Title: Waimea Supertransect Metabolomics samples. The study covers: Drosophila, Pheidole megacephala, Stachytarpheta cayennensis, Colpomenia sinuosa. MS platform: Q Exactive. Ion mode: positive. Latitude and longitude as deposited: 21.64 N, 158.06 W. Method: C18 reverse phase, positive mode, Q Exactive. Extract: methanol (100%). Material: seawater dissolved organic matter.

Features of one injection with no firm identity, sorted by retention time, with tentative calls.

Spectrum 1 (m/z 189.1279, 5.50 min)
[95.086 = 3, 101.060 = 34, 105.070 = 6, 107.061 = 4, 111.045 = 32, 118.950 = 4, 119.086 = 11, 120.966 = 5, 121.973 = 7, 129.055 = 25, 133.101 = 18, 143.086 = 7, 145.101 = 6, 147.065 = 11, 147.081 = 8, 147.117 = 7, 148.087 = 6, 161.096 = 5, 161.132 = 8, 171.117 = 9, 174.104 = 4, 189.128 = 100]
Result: Ion formula probably C13H17O+.

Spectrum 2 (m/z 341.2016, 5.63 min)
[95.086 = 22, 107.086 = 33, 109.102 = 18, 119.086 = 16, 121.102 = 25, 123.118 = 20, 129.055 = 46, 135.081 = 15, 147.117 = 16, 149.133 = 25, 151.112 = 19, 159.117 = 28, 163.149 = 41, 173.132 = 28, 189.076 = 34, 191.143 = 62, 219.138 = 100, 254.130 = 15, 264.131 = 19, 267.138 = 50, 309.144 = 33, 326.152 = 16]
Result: Fragments with one fitting formula: 173.132 C13H17+, 163.149 C12H19+, 159.117 C12H15+, 149.133 C11H17+, 147.117 C11H15+, 135.081 C9H11O+, 129.055 C6H9O3+, 123.118 C9H15+, 121.102 C9H13+, 119.086 C9H11+, 109.102 C8H13+, 107.086 C8H11+, 95.086 C7H11+. No confident formula. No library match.

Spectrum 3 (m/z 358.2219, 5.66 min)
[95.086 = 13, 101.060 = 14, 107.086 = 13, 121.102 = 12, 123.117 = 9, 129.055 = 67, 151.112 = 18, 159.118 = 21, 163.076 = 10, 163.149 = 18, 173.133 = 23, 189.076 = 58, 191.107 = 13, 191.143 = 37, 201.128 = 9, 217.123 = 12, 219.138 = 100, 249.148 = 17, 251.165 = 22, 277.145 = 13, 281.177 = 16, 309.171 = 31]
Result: Ion formula probably C18H32NO6+. Another ion of the same compound would help confirm this. Estimated probability 0.64.
Peaks: 95.086 = C7H11+; 101.060 = C5H9O2+; 107.086 = C8H11+; 121.102 = C9H13+; 123.117 = C9H15+; 129.055 = C6H9O3+; 151.112 = C10H15O+; 159.118 = C12H15+ (C6H17NO6 lost); 163.076 = C10H11O2+ (C8H21NO4 lost); 163.149 = C12H19+ (C6H13NO6 lost); 173.133 = C13H17+ (C5H15NO6 lost); 189.076 = C8H13O5+ (C10H19NO lost); 191.107 = C12H15O2+ (C6H17NO4 lost); 191.143 = C13H19O+ (C5H13NO5 lost); 249.148 = C15H21O3+ (C3H11NO3 lost); 251.165 = C15H23O3+ (C3H9NO3 lost); 277.145 = C16H21O4+ (C2H11NO2 lost); 281.177 = C16H25O4+ (C2H7NO2 lost); 309.171 = C17H25O5+ (CH7NO lost)

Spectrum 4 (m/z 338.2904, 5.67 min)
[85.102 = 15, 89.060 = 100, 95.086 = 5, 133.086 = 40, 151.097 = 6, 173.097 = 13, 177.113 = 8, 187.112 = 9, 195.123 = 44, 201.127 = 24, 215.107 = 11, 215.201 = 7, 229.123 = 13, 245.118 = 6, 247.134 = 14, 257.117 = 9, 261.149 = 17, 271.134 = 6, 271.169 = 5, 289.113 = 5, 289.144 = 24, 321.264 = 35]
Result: [M+NH4]+ of C17H36O5; a weak lead is 2-[2-[2-(2-nonoxyethoxy)ethoxy]ethoxy]ethanol, CCCCCCCCCOCCOCCOCCOCCO or something close to it. Estimated probability 0.51.
Structure candidates for C17H36O5 [M+NH4]+, most likely first: 2-[2-[2-(2-nonoxyethoxy)ethoxy]ethoxy]ethanol, CCCCCCCCCOCCOCCOCCOCCO 34%; none of these 66%
Peaks: 85.102 = C6H13+; 95.086 = C7H11+; 151.097 = C6H15O4+ (C11H25NO lost); 195.123 = C8H19O5+ (C9H21N lost); 321.264 = C17H37O5+ (NH3 lost)

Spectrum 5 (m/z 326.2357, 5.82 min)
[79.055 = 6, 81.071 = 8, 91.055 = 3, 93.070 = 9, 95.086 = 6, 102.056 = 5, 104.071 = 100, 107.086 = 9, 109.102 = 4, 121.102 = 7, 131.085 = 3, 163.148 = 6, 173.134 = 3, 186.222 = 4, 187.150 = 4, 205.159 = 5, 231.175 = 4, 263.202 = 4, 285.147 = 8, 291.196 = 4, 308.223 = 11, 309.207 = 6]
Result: Ion formula probably C18H32NO4+. Estimated probability 0.78.
Peaks: 79.055 = C6H7+; 81.071 = C6H9+; 93.070 = C7H9+; 95.086 = C7H11+; 102.056 = C4H8NO2+; 104.071 = C4H10NO2+; 107.086 = C8H11+; 109.102 = C8H13+; 121.102 = C9H13+; 163.148 = C12H19+ (C6H13NO4 lost); 186.222 = C12H28N+ (C6H4O4 lost); 205.159 = C14H21O+ (C4H11NO3 lost); 231.175 = C16H23O+ (C2H9NO3 lost); 263.202 = C17H27O2+ (CH5NO2 lost); 308.223 = C18H30NO3+ (H2O lost); 309.207 = C18H29O4+ (NH3 lost)

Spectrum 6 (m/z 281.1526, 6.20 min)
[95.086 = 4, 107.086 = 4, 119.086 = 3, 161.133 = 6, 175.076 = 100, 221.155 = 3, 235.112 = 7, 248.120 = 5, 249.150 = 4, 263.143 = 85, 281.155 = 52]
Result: Likely formula C19H20O2 ([M+H]+, ion C19H21O2+). Estimated probability 0.81.
Peaks: 95.086 = C7H11+ (C12H10O2 lost); 161.133 = C12H17+ (C7H4O2 lost); 175.076 = C11H11O2+ (C8H10 lost); 235.112 = C17H15O+ (C2H6O lost); 263.143 = C19H19O+ (H2O lost); 281.155 = precursor

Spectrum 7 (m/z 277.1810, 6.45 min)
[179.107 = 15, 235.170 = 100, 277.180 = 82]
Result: Likely formula C17H24O3 ([M+H]+, ion C17H25O3+). Estimated probability 0.74.
Structure candidates for C17H24O3 [M+H]+, most likely first: (3,6-ditert-butyl-2-formylphenyl) acetate, CC(=O)Oc1c(C(C)(C)C)ccc(C(C)(C)C)c1C=O 9%; (2,6-ditert-butyl-4-formylphenyl) acetate, CC(=O)Oc1c(C(C)(C)C)cc(C=O)cc1C(C)(C)C 4%; CC(=O)OC=C1C=C(C(C)(C)C)C(=O)C(C(C)(C)C)=C1 3%; none of these 84%
Peaks: 179.107 = C11H15O2+ (C6H10O lost); 235.170 = C15H23O2+ (C2H2O lost); 277.180 = precursor
